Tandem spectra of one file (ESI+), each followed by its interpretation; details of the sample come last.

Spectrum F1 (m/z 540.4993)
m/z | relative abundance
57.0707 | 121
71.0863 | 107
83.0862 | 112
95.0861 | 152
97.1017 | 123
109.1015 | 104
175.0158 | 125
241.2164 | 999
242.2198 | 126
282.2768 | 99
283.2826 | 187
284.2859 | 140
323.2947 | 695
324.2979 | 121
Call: Tentatively [(2S)-1-dodecanoyloxypropan-2-yl] (E)-octadec-9-enoate, CCCCCCCCC=CCCCCCCCC(=O)OC(C)COC(=O)CCCCCCCCCCC or a related isomer (C33H62O4, [M+NH4]+). Class: Fatty Acyls. Retention 8.7 min.
Peak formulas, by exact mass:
- m/z 57.0707 C4H9+
- m/z 71.0863 C5H11+
- m/z 83.0862 C6H11+
- m/z 95.0861 C7H11+
- m/z 97.1017 C7H13+
- m/z 109.1015 C8H13+
- m/z 241.2164 C15H29O2+
- m/z 323.2947 C21H39O2+
Structure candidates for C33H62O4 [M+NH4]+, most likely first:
- [(2S)-1-dodecanoyloxypropan-2-yl] (E)-octadec-9-enoate, CCCCCCCCC=CCCCCCCCC(=O)OC(C)COC(=O)CCCCCCCCCCC (0.20)
- 3-undecanoyloxybutan-2-yl (Z)-octadec-9-enoate, CCCCCCCCC=CCCCCCCCC(=O)OC(C)C(C)OC(=O)CCCCCCCCCC (0.07)
- CCCCCCCCC=CCCCCCCCC(=O)OCC(C)OC(=O)CCCCCCCCCCC (in silico) (0.04)
- none of these (0.69)

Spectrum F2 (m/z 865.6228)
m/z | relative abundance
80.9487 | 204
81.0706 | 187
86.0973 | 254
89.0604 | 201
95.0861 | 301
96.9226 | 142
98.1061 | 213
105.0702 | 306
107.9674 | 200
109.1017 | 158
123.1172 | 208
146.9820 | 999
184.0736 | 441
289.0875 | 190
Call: Low-mass fragments fit 109.1017 C8H13+, 105.0702 C8H9+, 95.0861 C7H11+, 89.0604 C4H9O2+, 86.0973 C5H12N+, 81.0706 C6H9+. Possible markers: 89.0604 (polyethylene glycol unit). Retention 8.9 min.

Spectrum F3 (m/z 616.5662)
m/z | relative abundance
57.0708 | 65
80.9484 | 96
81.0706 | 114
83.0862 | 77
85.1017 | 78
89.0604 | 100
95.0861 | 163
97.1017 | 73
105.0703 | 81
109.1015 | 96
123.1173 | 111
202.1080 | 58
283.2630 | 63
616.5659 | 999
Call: Low-mass fragments fit 109.1015 C8H13+, 105.0703 C8H9+, 97.1017 C7H13+, 95.0861 C7H11+, 89.0604 C4H9O2+, 85.1017 C6H13+, 83.0862 C6H11+, 81.0706 C6H9+, 57.0708 C4H9+. Possible markers: 89.0604 (polyethylene glycol unit). Retention 9.1 min.

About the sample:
Organism or sample type: Mus musculus
MS platform: Q Exactive Plus
Sample metadata: treatment: imidacloprid; material: cells; strain: Neuro-2a
Data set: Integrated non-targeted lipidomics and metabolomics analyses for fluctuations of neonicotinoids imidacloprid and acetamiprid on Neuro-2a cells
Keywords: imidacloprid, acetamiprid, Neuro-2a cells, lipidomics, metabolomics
